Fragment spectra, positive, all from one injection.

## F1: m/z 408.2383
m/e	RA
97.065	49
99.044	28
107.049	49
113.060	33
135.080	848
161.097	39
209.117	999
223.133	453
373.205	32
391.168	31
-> [M+NH4]+ of C22H30O6; best candidate, uncertain: COCC(O)COc1ccc(C(C)(C)c2ccc(OCC(O)CO)cc2)cc1. Class: Benzene and substituted derivatives. Estimated probability 0.59. RT = 7.8 min.
Structure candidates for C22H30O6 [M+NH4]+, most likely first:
COCC(O)COc1ccc(C(C)(C)c2ccc(OCC(O)CO)cc2)cc1, p=59%
COC(CO)COc1ccc(C(C)(C)c2ccc(OCC(O)CO)cc2)cc1, p=5%
none of these, p=36%
Peaks:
97.065: C6H9O+
107.049: C7H7O+
135.080: C9H11O+
209.117: C12H17O3+ (C10H17NO3 lost)
223.133: C13H19O3+ (C9H15NO3 lost)

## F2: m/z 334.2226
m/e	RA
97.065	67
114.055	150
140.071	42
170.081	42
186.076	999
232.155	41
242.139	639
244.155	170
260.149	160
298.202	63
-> Best ion formula, uncertain: C16H32NO6+. Another ion of the same compound would help confirm this. Some main peaks are unassigned, so the spectrum may be mixed. RT = 7.6 min

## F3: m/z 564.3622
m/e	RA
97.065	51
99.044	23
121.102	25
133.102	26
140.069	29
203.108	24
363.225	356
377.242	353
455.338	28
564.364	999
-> By mass alone: 133.102 C10H13+, 121.102 C9H13+, 99.044 C5H7O2+, 97.065 C6H9O+. Candidate ion formulas, none certain: C28H51N3NaO7+ (82% of fragment height). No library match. RT = 7.7 min

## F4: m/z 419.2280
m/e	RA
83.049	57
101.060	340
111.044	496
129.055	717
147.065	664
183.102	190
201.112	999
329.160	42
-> [M+H]+ of C20H34O9; best candidate, uncertain: (AA-BD)2 linear, O=C(O)CCCCC(=O)OCCCCOC(=O)CCCCC(=O)OCCCCO. Class: Hydroxy acids and derivatives. Estimated probability 0.61. RT = 7.4 min.
Structure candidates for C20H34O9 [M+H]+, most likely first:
(AA-BD)2 linear, O=C(O)CCCCC(=O)OCCCCOC(=O)CCCCC(=O)OCCCCO, p=61%
none of these, p=39%
Peaks:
83.049: C5H7O+
101.060: C5H9O2+
111.044: C6H7O2+
129.055: C6H9O3+
147.065: C6H11O4+
183.102: C10H15O3+
201.112: C10H17O4+
329.160: C16H25O7+ (C4H10O2 lost)

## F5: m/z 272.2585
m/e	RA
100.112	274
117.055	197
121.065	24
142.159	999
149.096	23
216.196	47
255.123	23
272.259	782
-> C16H34NO2+; most likely C16H33NO2 as [M+H]+. No structure assigned. Estimated probability 0.87. RT = 7.7 min.
Structure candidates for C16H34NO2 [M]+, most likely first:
tributyl-(2-ethoxy-2-oxoethyl)azanium, CCCC[N+](CCCC)(CCCC)CC(=O)OCC, p=13%
none of these, p=87%
Peaks:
100.112: C6H14N+ (C10H20O2 lost)
142.159: C9H20N+ (C7H14O2 lost)
216.196: C12H26NO2+ (C4H8 lost)
272.259: C16H34NO2+ (precursor)

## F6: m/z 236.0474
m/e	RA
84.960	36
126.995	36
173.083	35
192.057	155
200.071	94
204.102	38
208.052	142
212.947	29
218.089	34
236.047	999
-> C12H11ClNO2+; most likely C12H10ClNO2 as [M+H]+. No structure assigned. Estimated probability 0.74. RT = 7.8 min.
Peaks:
126.995: C6H4ClO+ (C6H7NO lost)
173.083: C11H11NO+•
192.057: C11H11ClN+ (CO2 lost)
200.071: C12H10NO2+ (HCl lost)
208.052: C11H11ClNO+ (CO lost)
236.047: C12H11ClNO2+ (precursor)

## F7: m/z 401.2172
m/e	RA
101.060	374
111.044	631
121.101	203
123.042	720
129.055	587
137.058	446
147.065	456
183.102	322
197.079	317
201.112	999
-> Best ion formula, uncertain: C20H33O8+. Estimated probability 0.72. RT = 7.4 min.
Peaks:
101.060: C5H9O2+
111.044: C6H7O2+
121.101: C9H13+
129.055: C6H9O3+
147.065: C6H11O4+
183.102: C10H15O3+
201.112: C10H17O4+

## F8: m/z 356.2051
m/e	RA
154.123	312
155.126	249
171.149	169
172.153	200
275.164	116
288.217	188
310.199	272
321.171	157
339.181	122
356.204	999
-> Neutral losses: CH2O2 to 310.199. By mass alone: 171.149 C9H19N2O+, 154.123 C9H16NO+. No formula scored well. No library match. RT = 7.6 min

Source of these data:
Source given for the study: environmental samples
Instrument: Q Exactive
Run details: material: seawater dissolved organic matter extract; setting: dark incubation experiment; extract: PPL solid-phase extraction, methanol eluate
Data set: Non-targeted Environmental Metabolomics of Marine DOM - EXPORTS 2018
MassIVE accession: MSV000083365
